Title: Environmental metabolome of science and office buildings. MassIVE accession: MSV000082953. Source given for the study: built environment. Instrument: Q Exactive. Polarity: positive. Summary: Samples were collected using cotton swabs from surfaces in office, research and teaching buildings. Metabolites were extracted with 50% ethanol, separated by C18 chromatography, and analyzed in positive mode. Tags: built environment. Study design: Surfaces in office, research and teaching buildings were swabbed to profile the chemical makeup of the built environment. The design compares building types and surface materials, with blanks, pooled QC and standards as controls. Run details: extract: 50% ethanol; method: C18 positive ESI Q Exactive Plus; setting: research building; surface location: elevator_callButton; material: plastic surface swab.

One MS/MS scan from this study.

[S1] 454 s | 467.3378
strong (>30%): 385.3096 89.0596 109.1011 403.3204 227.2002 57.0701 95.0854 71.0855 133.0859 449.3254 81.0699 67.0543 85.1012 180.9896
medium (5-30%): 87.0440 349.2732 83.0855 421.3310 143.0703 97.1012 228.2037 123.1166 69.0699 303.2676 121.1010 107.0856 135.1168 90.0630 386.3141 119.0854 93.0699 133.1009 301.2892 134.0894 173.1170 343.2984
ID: Ion formula probably C27H47O6+. This scan alone may not settle the call.
Fragment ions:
57.0701 C4H9+
67.0543 C5H7+
69.0699 C5H9+
71.0855 C5H11+
81.0699 C6H9+
83.0855 C6H11+
85.1012 C6H13+
87.0440 C4H7O2+
93.0699 C7H9+
95.0854 C7H11+
97.1012 C7H13+
107.0856 C8H11+
109.1011 C8H13+
119.0854 C9H11+
121.1010 C9H13+
123.1166 C9H15+
133.1009 C10H13+
135.1168 C10H15+
143.0703 C7H11O3+
173.1170 C9H17O3+
227.2002 C14H27O2+
301.2892 C22H37+
303.2676 C21H35O+
343.2984 C24H39O+
349.2732 C22H37O3+
385.3096 C26H41O2+ (loss of CH6O4)
403.3204 C26H43O3+ (loss of CH2O2 + H2O)
421.3310 C26H45O4+ (loss of CH2O2)
449.3254 C27H45O5+ (loss of H2O)
